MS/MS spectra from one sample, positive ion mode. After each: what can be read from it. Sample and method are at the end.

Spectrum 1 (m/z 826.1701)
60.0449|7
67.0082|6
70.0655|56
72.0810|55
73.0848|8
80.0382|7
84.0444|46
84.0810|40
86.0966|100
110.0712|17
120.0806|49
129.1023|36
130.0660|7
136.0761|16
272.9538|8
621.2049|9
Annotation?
No confident formula. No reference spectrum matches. tR 4.9 min.

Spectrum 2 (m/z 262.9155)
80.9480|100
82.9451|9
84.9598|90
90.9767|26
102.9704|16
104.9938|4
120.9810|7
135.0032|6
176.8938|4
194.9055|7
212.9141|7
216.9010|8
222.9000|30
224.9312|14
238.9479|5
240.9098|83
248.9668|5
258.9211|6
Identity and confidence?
Reads as inorganic or metal-containing ion. tR 0.3 min.

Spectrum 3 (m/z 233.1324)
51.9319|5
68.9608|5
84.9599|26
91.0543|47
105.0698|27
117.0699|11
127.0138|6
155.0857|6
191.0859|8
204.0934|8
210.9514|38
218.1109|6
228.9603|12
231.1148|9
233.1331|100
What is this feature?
Neutral losses: C3H6 to 191.0859, C6H6 to 155.0857. Tentative composition C18H17+. tR 4.8 min.

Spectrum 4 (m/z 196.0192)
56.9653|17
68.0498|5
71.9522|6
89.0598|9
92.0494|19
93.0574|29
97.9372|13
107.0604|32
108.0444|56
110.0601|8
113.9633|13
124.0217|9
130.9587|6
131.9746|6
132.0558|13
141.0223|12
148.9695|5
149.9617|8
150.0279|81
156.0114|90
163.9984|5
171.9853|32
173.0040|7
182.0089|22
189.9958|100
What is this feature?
No confident formula. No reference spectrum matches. tR 2.4 min.

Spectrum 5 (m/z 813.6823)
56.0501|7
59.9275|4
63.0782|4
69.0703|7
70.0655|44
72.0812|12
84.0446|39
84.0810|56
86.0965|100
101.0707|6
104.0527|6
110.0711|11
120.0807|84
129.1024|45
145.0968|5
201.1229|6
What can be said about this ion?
Likely the lipid SM 42:2;O2 (C47H93N2O6P, [M+H]+). A better scan would help confirm this. tR 4.2 min.
